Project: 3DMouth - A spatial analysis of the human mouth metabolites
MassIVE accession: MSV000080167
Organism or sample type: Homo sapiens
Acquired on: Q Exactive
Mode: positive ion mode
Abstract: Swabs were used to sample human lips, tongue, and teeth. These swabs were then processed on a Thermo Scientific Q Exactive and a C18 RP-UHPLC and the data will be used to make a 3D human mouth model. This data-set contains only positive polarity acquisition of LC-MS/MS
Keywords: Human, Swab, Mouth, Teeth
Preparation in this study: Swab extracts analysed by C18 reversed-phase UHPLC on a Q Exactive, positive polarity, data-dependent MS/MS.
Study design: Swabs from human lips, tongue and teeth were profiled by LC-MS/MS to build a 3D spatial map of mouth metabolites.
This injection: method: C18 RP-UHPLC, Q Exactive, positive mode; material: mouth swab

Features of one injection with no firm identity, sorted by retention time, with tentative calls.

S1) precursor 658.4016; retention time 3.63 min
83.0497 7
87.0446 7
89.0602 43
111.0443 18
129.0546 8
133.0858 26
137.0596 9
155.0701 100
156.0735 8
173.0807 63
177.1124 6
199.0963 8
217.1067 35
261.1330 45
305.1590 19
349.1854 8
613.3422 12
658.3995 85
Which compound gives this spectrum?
Best ion formula, uncertain: C30H60NO14+. (p = 0.53).
Annotated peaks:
  83.0497: C5H7O+
  87.0446: C4H7O2+
  89.0602: C4H9O2+
  111.0443: C6H7O2+
  129.0546: C6H9O3+
  137.0596: C8H9O2+
  177.1124: C8H17O4+
  199.0963: C10H15O4+
  217.1067: C10H17O5+
  261.1330: C12H21O6+
  305.1590: C14H25O7+
  349.1854: C16H29O8+
  613.3422: C28H53O14+ (C2H7N lost)
  658.3995: C30H60NO14+ precursor

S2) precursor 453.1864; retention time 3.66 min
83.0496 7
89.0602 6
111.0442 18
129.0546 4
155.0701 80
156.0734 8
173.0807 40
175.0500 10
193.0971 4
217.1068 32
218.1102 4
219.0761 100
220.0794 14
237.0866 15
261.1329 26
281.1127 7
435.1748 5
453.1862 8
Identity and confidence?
Candidate ion formulas, none certain: C21H29N2O9+ (89% of fragment height). If right, neutral C21H28N2O9, [M+H]+. Assuming C21H29N2O9+: fragments: 435.1748 C21H27N2O8+, 281.1127 C13H17N2O5+, 261.1329 C12H21O6+, 237.0866 C11H13N2O4+, 219.0761 C11H11N2O3+, 217.1068 C10H17O5+, 193.0971 C10H13N2O2+, 175.0500 C9H7N2O2+, 129.0546 C6H9O3+, 111.0442 C6H7O2+, 89.0602 C4H9O2+, 83.0496 C5H7O+.

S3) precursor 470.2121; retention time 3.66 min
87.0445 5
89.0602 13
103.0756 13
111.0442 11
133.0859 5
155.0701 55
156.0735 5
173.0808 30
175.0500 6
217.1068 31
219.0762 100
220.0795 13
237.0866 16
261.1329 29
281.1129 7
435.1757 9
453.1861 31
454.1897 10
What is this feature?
Neutral losses: NH3 to 453.1861. Candidate ion formulas, none certain: C21H32N3O9+ (89% of fragment height); C25H32N3O4S+ (93% of fragment height). Assuming C21H32N3O9+: fragment formulas: 453.1861 C21H29N2O9+, 435.1757 C21H27N2O8+, 281.1129 C13H17N2O5+, 237.0866 C11H13N2O4+, 219.0762 C11H11N2O3+, 175.0500 C9H7N2O2+, 111.0442 C6H7O2+, 103.0756 C5H11O2+, 89.0602 C4H9O2+, 87.0445 C4H7O2+.

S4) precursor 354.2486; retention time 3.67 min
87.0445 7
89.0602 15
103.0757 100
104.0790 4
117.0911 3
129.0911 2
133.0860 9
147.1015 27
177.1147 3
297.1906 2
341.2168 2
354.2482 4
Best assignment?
Likely formula C16H32O7 ([M+NH4]+, ion C16H36NO7+). Likely class: Organooxygen compounds. (p = 0.88).
Annotated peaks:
  87.0445: C4H7O2+
  89.0602: C4H9O2+
  103.0757: C5H11O2+
  147.1015: C7H15O3+
  354.2482: C16H36NO7+ precursor

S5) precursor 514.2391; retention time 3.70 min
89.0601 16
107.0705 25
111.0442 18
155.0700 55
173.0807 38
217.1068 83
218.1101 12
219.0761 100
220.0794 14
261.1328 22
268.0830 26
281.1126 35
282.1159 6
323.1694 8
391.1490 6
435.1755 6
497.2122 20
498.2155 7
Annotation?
Best ion formula, uncertain: C23H36N3O10+. (p = 0.53).
Annotated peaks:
  89.0601: C4H9O2+
  107.0705: C4H11O3+
  111.0442: C6H7O2+
  219.0761: C11H11N2O3+
  268.0830: C12H14NO6+
  281.1126: C13H17N2O5+
  435.1755: C21H27N2O8+ (C2H9NO2 lost)
  497.2122: C23H33N2O10+ (NH3 lost)

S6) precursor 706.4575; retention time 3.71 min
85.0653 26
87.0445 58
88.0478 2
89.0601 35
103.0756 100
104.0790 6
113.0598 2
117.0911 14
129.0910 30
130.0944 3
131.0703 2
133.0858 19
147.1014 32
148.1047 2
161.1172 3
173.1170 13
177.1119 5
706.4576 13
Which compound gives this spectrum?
Best ion formula, uncertain: C32H68NO15+. (p = 0.78).
Annotated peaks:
  85.0653: C5H9O+
  87.0445: C4H7O2+
  89.0601: C4H9O2+
  103.0756: C5H11O2+
  117.0911: C6H13O2+
  129.0910: C7H13O2+
  147.1014: C7H15O3+
  173.1170: C9H17O3+
  177.1119: C8H17O4+
  706.4576: C32H68NO15+ precursor
Structure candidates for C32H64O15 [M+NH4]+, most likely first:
  C=CCOCCOCCOCCOCCOCCOCCOCCOCCOCCOCCOCCOCCOCCOCCOC (0.30)
  COCCOCCOCCOCCOCCOCCOCCOCCOCCOCCOCCOCCOCCOC1CCCCO1 (in silico) (0.03)
  C=C(C)OCCOCCOCCOCCOCCOCCOCCOCCOCCOCCOCCOCCOCCOCCOC (in silico) (0.03)
  something else (0.64)

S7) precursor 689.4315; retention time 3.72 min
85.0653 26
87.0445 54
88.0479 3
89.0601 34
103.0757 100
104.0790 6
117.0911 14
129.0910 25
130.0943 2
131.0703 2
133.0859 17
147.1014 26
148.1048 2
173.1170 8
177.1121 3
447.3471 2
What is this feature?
Best ion formula, uncertain: C32H65O15+. (p = 0.86).
Annotated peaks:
  85.0653: C5H9O+
  87.0445: C4H7O2+
  89.0601: C4H9O2+
  103.0757: C5H11O2+
  117.0911: C6H13O2+
  129.0910: C7H13O2+
  147.1014: C7H15O3+
  173.1170: C9H17O3+

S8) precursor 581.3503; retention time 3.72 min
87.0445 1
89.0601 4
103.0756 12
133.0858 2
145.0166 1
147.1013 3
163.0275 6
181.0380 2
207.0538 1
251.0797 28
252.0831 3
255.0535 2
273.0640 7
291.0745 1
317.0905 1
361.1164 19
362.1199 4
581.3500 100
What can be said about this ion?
The ion is C26H54NaO12+. Another ion of the same compound would help confirm this.

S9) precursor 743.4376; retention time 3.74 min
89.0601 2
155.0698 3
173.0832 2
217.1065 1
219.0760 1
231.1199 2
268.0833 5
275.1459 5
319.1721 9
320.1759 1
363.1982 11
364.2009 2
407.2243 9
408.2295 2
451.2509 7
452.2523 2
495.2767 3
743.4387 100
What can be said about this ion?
Small ions: 89.0601 C4H9O2+. Often a marker: 89.0601 (polyethylene glycol unit); isomers are possible.

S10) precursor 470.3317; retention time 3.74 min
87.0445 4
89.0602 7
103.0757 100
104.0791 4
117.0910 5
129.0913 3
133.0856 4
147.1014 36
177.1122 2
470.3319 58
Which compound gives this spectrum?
Best ion formula, uncertain: C22H48NO9+. Another ion of the same compound would help confirm this. (p = 0.77).
Annotated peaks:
  87.0445: C4H7O2+
  89.0602: C4H9O2+
  103.0757: C5H11O2+
  117.0910: C6H13O2+
  147.1014: C7H15O3+
  470.3319: C22H48NO9+ precursor

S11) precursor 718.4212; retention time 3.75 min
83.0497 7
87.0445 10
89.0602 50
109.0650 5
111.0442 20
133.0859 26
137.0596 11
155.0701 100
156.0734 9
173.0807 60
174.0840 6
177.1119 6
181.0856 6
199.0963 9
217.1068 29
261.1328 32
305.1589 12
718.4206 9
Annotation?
Likely formula C32H60O16 ([M+NH4]+, ion C32H64NO16+). (p = 0.85).
Annotated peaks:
  83.0497: C5H7O+
  87.0445: C4H7O2+
  89.0602: C4H9O2+
  109.0650: C7H9O+
  111.0442: C6H7O2+
  137.0596: C8H9O2+
  177.1119: C8H17O4+
  181.0856: C10H13O3+
  199.0963: C10H15O4+
  217.1068: C10H17O5+
  261.1328: C12H21O6+
  305.1589: C14H25O7+
  718.4206: C32H64NO16+ precursor

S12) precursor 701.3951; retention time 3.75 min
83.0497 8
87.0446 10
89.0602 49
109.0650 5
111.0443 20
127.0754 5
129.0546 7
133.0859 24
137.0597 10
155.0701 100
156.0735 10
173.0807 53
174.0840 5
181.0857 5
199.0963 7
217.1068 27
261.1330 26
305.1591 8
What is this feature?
Best ion formula, uncertain: C32H61O16+. (p = 0.85).
Annotated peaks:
  83.0497: C5H7O+
  87.0446: C4H7O2+
  89.0602: C4H9O2+
  109.0650: C7H9O+
  111.0443: C6H7O2+
  127.0754: C7H11O2+
  129.0546: C6H9O3+
  137.0597: C8H9O2+
  181.0857: C10H13O3+
  199.0963: C10H15O4+
  217.1068: C10H17O5+
  261.1330: C12H21O6+
  305.1591: C14H25O7+

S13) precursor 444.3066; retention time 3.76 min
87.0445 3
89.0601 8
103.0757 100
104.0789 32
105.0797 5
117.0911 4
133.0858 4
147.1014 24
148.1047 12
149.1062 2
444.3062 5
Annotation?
Likely formula C20H40O9 ([M+NH4]+, ion C20H44NO9+). What was isolated is the M+2 isotope of that ion. (p = 0.79)

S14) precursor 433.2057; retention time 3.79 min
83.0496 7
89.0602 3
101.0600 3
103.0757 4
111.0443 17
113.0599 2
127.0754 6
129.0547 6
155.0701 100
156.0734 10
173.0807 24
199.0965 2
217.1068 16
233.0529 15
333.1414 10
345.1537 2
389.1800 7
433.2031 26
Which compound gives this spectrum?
[M+H]+ of C20H32O10; best candidate, uncertain: 1,4,7,14,17,20-hexaoxacyclohexacosane-8,13,21,26-tetrone, O=C1CCCCC(=O)OCCOCCOC(=O)CCCCC(=O)OCCOCCO1. Likely class: Carboxylic acids and derivatives. (p = 0.66).
Annotated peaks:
  83.0496: C5H7O+
  103.0757: C5H11O2+
  111.0443: C6H7O2+
  127.0754: C7H11O2+
  129.0547: C6H9O3+
  217.1068: C10H17O5+
  233.0529: C5H13O10+
  389.1800: C18H29O9+ (C2H4O lost)
Structure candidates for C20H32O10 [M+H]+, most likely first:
  1,4,7,14,17,20-hexaoxacyclohexacosane-8,13,21,26-tetrone, O=C1CCCCC(=O)OCCOCCOC(=O)CCCCC(=O)OCCOCCO1 (0.66)
  something else (0.34)

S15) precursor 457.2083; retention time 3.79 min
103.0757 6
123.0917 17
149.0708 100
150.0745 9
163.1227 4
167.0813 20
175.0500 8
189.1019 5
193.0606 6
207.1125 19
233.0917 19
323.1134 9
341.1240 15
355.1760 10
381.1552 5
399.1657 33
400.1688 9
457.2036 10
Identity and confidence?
Small ions: 123.0917 C7H11N2+. Candidate ion formulas, none certain: C23H29N4O6+ (96% of fragment height).

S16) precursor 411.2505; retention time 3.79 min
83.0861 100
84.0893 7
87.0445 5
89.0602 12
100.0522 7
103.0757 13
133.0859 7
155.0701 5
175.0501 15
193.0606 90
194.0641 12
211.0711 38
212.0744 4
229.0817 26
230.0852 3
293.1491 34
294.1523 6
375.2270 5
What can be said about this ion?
Small ions: 89.0602 C4H9O2+, 83.0861 C6H11+. Candidate ion formulas, none certain: C21H35N2O6+ (83% of fragment height).

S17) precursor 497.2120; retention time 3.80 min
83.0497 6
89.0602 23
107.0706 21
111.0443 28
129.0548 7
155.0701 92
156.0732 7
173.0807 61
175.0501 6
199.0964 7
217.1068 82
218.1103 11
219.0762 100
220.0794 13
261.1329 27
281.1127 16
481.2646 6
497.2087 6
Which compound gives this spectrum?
Likely magnesium adduct ion: MgC17H37N4O9S+. (p = 0.82)

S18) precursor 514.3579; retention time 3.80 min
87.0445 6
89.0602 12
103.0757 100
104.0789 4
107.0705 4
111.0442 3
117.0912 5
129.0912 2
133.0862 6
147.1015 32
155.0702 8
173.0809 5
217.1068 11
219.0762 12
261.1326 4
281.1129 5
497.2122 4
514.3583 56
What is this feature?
Best ion formula, uncertain: C24H52NO10+. Another ion of the same compound would help confirm this. (p = 0.55).
Annotated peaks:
  87.0445: C4H7O2+
  89.0602: C4H9O2+
  103.0757: C5H11O2+
  117.0912: C6H13O2+
  147.1015: C7H15O3+
  217.1068: C10H17O5+
  514.3583: C24H52NO10+ precursor

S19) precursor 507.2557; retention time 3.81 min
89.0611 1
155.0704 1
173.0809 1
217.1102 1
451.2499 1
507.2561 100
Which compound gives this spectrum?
[M+K]+ of C22H44O10; best candidate, uncertain: C=CCOCCOCCOCCOCCOCCOCCOCCOCCOCCOC. Likely class: Organooxygen compounds. Another ion of the same compound would help confirm this. (p = 0.55).
Annotated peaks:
  89.0611: C4H9O2+
  507.2561: C22H44KO10+ precursor

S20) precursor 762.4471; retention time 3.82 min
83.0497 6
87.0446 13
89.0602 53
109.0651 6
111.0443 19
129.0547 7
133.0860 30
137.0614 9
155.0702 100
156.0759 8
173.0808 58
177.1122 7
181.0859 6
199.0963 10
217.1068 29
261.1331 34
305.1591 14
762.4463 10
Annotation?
Small ions: 89.0602 C4H9O2+, 87.0446 C4H7O2+. Often a marker: 89.0602 (polyethylene glycol unit); isomers are possible.

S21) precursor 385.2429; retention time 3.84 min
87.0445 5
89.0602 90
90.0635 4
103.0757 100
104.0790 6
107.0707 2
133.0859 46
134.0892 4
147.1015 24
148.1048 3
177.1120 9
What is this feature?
[M+H]+ of C17H36O9; best candidate, uncertain: COCCOCCOCCOCCOCCOCCOCCOCCO. Likely class: Organooxygen compounds. (p = 0.53).
Annotated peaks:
  87.0445: C4H7O2+
  89.0602: C4H9O2+
  103.0757: C5H11O2+
  147.1015: C7H15O3+
  177.1120: C8H17O4+
Structure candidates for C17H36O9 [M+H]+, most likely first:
  COCCOCCOCCOCCOCCOCCOCCOCCO (0.53)
  something else (0.47)

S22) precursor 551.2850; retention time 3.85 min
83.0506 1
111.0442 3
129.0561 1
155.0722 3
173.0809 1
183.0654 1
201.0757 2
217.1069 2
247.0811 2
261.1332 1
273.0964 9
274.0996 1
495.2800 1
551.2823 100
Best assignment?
Best ion formula, uncertain: C24H48KO11+. Another ion of the same compound would help confirm this. (p = 0.58).
Annotated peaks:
  83.0506: C5H7O+
  111.0442: C6H7O2+
  129.0561: C6H9O3+
  183.0654: C9H11O4+
  201.0757: C9H13O5+
  217.1069: C10H17O5+
  247.0811: C10H15O7+
  261.1332: C12H21O6+
  273.0964: C12H17O7+
  551.2823: C24H48KO11+ precursor

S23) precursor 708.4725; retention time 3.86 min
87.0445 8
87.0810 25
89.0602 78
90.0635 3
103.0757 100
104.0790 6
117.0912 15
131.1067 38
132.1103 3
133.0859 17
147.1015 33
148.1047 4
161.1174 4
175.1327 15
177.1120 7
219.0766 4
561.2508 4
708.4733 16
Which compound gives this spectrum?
Likely formula C32H66O15 ([M+NH4]+, ion C32H70NO15+). Likely class: Organooxygen compounds. (p = 0.73).
Annotated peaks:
  87.0445: C4H7O2+
  87.0810: C5H11O+
  89.0602: C4H9O2+
  103.0757: C5H11O2+
  117.0912: C6H13O2+
  131.1067: C7H15O2+
  147.1015: C7H15O3+
  175.1327: C9H19O3+
  177.1120: C8H17O4+
  708.4733: C32H70NO15+ precursor

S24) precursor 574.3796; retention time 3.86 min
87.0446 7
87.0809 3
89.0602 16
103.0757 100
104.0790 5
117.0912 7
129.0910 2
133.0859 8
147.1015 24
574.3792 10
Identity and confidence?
[M+NH4]+ of C26H52O12; best candidate, uncertain: C=CCOCCOCCOCCOCCOCCOCCOCCOCCOCCOCCOCCOC. Likely class: Organooxygen compounds. (p = 0.50).
Annotated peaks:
  87.0446: C4H7O2+
  89.0602: C4H9O2+
  103.0757: C5H11O2+
  117.0912: C6H13O2+
  147.1015: C7H15O3+
  574.3792: C26H56NO12+ precursor
Structure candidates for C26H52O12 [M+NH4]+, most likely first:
  C=CCOCCOCCOCCOCCOCCOCCOCCOCCOCCOCCOCCOC (0.50)
  COCCOCCOCCOCCOCCOCCOCCOCCOCCOCCOC1CCCCO1 (0.06)
  COCCOCCOCCOCCOCCOCCOCCOCCOCCOCCC(=O)OC(C)(C)C (0.05)
  something else (0.39)

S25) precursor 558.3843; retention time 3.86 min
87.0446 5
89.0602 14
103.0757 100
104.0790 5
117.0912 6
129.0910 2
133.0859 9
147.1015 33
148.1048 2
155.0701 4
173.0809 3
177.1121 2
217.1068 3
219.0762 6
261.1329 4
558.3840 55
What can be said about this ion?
Likely formula C26H52O11 ([M+NH4]+, ion C26H56NO11+). (p = 0.86).
Annotated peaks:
  87.0446: C4H7O2+
  89.0602: C4H9O2+
  103.0757: C5H11O2+
  117.0912: C6H13O2+
  147.1015: C7H15O3+
  261.1329: C12H21O6+
  558.3840: C26H56NO11+ precursor
Structure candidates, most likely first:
  COCCOCCOCCOCCOCCOCCOCCOCCOCCCCC(=O)OC(C)(C)C as [M+NH4]+ (in silico) (0.08)
  CCCNCCOCCOCCOCCOCCOCCOCCOCCOCCOCCOCCOC as [M+H]+ (0.07)
  COCCOCCOCCOCCOCCOCCOCCOCCOC(C)C(=O)OC(C)CC(C)C as [M+NH4]+ (0.03)
  something else (0.82)
